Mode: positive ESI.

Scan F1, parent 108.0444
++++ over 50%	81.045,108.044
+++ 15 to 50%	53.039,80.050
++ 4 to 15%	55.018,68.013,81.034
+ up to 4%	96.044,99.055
Best ion formula, uncertain: C6H6NO+. RT = 22 s.
Peak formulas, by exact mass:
- 53.039 C4H5+ (C2HNO lost)
- 55.018 C3H3O+ (C3H3N lost)
- 68.013 C3H2NO+ (C3H4 lost)
- 80.050 C5H6N+ (CO lost)
- 81.034 C5H5O+ (HCN lost)
- 108.044 precursor
Possible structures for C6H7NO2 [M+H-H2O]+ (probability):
- 3-amino-4-hydroxycyclohexa-2,5-dien-1-one, NC1=CC(=O)C=CC1O 0.17
- 6-(hydroxymethyl)pyridin-3-ol, OCc1ccc(O)cn1 0.07
- 2-(hydroxymethyl)-3H-pyridin-4-one, O=C1C=CN=C(CO)C1 0.05
- something else 0.71

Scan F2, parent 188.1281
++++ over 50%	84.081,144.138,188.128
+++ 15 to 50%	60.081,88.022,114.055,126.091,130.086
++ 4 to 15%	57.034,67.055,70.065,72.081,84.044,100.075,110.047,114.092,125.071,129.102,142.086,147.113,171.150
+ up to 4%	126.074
Best ion formula, uncertain: C9H18NO3+. This spectrum alone may not be enough to confirm it. RT = 24 s.
Peak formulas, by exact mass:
- 57.034 C3H5O+
- 60.081 C3H10N+
- 67.055 C5H7+
- 70.065 C4H8N+
- 72.081 C4H10N+
- 84.044 C4H6NO+
- 84.081 C5H10N+
- 100.075 C5H10NO+ (C4H8O2 lost)
- 114.055 C5H8NO2+ (C4H10O lost)
- 114.092 C6H12NO+ (C3H6O2 lost)
- 126.091 C7H12NO+ (C2H6O2 lost)
- 130.086 C6H12NO2+ (C3H6O lost)
- 142.086 C7H12NO2+ (C2H6O lost)
- 144.138 C8H18NO+ (CO2 lost)
- 188.128 precursor

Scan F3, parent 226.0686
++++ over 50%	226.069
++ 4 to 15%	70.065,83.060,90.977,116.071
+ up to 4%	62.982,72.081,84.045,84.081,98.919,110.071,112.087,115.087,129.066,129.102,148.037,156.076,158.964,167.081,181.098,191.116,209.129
Best ion formula, uncertain: C8H13NNaO5+. Another ion of the same compound would help confirm this. RT = 26 s.
Peak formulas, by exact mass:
- 70.065 C4H8N+
- 72.081 C4H10N+
- 84.045 C4H6NO+
- 84.081 C5H10N+
- 116.071 C5H10NO2+
- 148.037 C6H7NNaO2+ (C2H6O3 lost)
- 226.069 precursor

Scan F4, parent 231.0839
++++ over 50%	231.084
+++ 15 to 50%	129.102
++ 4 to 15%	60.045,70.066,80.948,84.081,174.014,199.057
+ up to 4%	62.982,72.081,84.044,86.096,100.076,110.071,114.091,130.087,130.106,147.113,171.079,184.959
Mass differences fit CH4O to 199.057. Small ions: 110.071 C5H8N3+, 100.076 C5H10NO+, 84.081 C5H10N+, 84.044 C4H6NO+, 72.081 C4H10N+, 70.066 C4H8N+, 60.045 C2H6NO+. Formula: undetermined. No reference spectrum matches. RT = 27 s

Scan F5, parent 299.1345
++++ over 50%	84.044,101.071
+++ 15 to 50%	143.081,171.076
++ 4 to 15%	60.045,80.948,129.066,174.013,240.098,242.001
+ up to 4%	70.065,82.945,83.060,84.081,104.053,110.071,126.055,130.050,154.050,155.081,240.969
C12H19N4O5+; most likely C12H18N4O5 as [M+H]+. No structure assigned. Class: Carboxylic acids and derivatives. RT = 27 s.
Peak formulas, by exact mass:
- 60.045 C2H6NO+
- 84.044 C4H6NO+
- 101.071 C4H9N2O+
- 129.066 C5H9N2O2+
- 143.081 C6H11N2O2+
- 171.076 C7H11N2O3+
- 240.098 C10H14N3O4+ (C2H5NO lost)
Possible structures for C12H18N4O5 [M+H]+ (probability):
- CC(=O)NC(CCC(N)=O)C(=O)NC1CCC(=O)NC1=O (in silico) 0.16
- CC(=O)NC(CCC(N)=O)C(=O)NC(=O)C1CCC(=O)N1 (in silico) 0.03
- something else 0.81

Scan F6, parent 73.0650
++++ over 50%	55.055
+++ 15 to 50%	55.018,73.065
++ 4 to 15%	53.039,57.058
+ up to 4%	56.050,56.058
C4H9O+; most likely C4H8O as [M+H]+. No structure assigned. This scan alone may not settle the call. RT = 30 s.
Peak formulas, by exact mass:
- 55.055 C4H7+ (H2O lost)
- 73.065 precursor
Possible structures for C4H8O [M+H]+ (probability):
- Tetrahydrofuran, C1CCOC1 0.31
- Butanone, CCC(C)=O 0.07
- 2-methylpropanal, CC(C)C=O 0.05
- Cyclobutanol, OC1CCC1 0.03
- something else 0.54

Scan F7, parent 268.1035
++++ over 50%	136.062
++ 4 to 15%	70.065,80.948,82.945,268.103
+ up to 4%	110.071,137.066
Tentatively Adenosine, Nc1ncnc2c1ncn2C1OC(CO)C(O)C1O or a related isomer (C10H13N5O4, [M+H]+). RT = 31 s.
Peak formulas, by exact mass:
- 70.065 C4H8N+
- 136.062 C5H6N5+
- 268.103 precursor
Possible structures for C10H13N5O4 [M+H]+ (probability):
- Adenosine, Nc1ncnc2c1ncn2C1OC(CO)C(O)C1O 0.30
- something else 0.70

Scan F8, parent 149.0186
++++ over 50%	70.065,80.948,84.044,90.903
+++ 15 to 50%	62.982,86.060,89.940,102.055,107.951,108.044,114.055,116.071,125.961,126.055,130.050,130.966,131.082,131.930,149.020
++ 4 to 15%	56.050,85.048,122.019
Reads as inorganic or metal-containing ion. RT = 32 s

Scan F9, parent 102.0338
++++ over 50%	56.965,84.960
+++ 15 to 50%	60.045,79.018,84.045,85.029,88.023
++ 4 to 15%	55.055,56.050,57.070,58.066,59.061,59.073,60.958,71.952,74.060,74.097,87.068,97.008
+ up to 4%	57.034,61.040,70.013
Formula: undetermined. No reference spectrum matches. RT = 32 s

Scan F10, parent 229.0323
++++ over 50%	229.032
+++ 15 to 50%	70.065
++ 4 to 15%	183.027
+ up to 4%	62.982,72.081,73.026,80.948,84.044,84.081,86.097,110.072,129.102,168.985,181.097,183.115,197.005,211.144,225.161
Mass differences fit CH2O2 to 183.027. Formula: undetermined. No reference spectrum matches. RT = 35 s

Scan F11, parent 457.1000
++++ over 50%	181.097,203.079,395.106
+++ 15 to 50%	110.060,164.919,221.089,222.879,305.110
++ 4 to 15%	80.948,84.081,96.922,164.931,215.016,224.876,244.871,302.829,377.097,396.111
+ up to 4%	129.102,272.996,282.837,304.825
Small ions: 110.060 C6H8NO+. Candidate ion formulas, none certain: C21H21N4O4S2+ 0.12. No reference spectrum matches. RT = 35 s

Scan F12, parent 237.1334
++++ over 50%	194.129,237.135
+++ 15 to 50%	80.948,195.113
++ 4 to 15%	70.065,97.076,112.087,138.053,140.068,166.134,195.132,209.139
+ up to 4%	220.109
Best ion formula, uncertain: C11H17N4O2+. RT = 36 s.
Peak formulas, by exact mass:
- 70.065 C4H8N+
- 97.076 C5H9N2+
- 112.087 C5H10N3+
- 166.134 C9H16N3+ (C2HNO2 lost)
- 194.129 C10H16N3O+ (HNCO lost)
- 195.113 C10H15N2O2+ (CH2N2 lost)
- 209.139 C10H17N4O+ (CO lost)
- 237.135 precursor

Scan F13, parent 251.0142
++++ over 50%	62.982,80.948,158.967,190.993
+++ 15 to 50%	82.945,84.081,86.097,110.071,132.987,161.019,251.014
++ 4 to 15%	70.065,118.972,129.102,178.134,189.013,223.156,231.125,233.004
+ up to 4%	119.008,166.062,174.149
Mass differences fit C2H4O2 to 190.993. Formula: undetermined. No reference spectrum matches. RT = 38 s

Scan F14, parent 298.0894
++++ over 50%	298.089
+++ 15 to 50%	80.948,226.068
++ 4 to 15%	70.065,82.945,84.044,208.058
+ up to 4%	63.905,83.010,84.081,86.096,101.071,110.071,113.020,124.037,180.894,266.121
C11H17NNaO7+; most likely C11H17NO7 as [M+Na]+. No structure assigned. RT = 39 s.
Peak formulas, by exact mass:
- 70.065 C4H8N+
- 83.010 C2H4NaO2+
- 84.044 C4H6NO+
- 84.081 C5H10N+
- 86.096 C5H12N+
- 113.020 C3H6NaO3+
- 124.037 C4H7NNaO2+
- 208.058 C8H11NNaO4+ (C3H6O3 lost)
- 226.068 C8H13NNaO5+ (C3H4O2 lost)
- 298.089 precursor
Possible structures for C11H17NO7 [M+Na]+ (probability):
- CC(O)=NC1C2OCC(O2)C(O)C1OC(C)C(=O)O 0.13
- CC(=O)NC1C2COC(O2)C(O)C1OC(C)C(=O)O 0.04
- something else 0.83

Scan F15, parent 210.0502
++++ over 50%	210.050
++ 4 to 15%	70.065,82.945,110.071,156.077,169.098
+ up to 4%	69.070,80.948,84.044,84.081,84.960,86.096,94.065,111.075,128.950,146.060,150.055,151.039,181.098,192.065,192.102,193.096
Small ions: 110.071 C5H8N3+, 84.044 C4H6NO+. Formula: undetermined. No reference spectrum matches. RT = 42 s

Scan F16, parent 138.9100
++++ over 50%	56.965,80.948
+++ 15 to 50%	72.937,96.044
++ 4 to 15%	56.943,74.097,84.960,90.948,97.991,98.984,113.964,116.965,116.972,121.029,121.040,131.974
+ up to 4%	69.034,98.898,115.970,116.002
Reads as inorganic or metal-containing ion. RT = 45 s

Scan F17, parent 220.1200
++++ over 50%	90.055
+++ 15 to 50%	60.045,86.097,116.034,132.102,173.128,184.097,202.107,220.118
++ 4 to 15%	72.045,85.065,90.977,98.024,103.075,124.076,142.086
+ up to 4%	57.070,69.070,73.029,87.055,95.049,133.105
Small ions: 142.086 C7H12NO2+, 86.097 C5H12N+, 85.065 C5H9O+, 72.045 C3H6NO+, 60.045 C2H6NO+. Formula: undetermined. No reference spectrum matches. RT = 47 s

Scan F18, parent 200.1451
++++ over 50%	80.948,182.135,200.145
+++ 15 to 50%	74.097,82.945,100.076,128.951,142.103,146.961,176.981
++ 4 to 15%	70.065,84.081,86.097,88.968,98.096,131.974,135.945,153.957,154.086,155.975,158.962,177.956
Mass differences fit H2O to 182.135. Small ions: 98.096 C6H12N+, 86.097 C5H12N+, 84.081 C5H10N+, 74.097 C4H12N+, 70.065 C4H8N+. Formula: undetermined. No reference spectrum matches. RT = 50 s

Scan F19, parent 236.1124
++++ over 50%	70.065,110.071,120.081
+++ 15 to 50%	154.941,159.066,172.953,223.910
Best ion formula, uncertain: C9H18NO6+. Another ion of the same compound would help confirm this. RT = 50 s.
Peak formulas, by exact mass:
- 159.066 C7H11O4+ (C2H7NO2 lost)

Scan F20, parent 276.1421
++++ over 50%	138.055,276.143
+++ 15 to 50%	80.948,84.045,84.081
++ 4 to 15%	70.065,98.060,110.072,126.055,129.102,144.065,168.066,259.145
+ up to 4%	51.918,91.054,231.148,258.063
Tentatively Verpacamide A, NC(N)=NCCCC1NC(=O)C2CCCN2C1=O or a related isomer (C11H19N5O2, [M+Na]+). Class: Carboxylic acids and derivatives. Another ion of the same compound would help confirm this. RT = 51 s.
Peak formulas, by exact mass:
- 70.065 C4H8N+
- 84.045 C4H6NO+
- 84.081 C5H10N+
- 91.054 C7H7+
- 98.060 C5H8NO+
- 110.072 C5H8N3+
- 126.055 C6H8NO2+
- 129.102 C6H13N2O+
- 138.055 C7H8NO2+
- 276.143 precursor

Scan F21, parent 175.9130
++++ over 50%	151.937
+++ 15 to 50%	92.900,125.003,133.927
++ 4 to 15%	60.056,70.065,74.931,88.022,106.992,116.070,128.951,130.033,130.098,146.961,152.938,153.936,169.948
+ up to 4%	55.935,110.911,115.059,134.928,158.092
Reads as inorganic or metal-containing ion. RT = 51 s

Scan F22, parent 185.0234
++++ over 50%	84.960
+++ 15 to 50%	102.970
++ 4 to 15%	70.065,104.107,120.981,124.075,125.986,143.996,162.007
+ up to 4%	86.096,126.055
Reads as calcium adduct ion (CaC5H9N2O3+). RT = 51 s

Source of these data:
Source given for the study: food fermentation metagenome
Acquired on: Q Exactive
Preparation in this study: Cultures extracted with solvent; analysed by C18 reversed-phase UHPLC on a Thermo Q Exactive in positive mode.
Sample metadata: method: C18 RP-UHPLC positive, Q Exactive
Dataset: cheese cultures - Jan 2018
MassIVE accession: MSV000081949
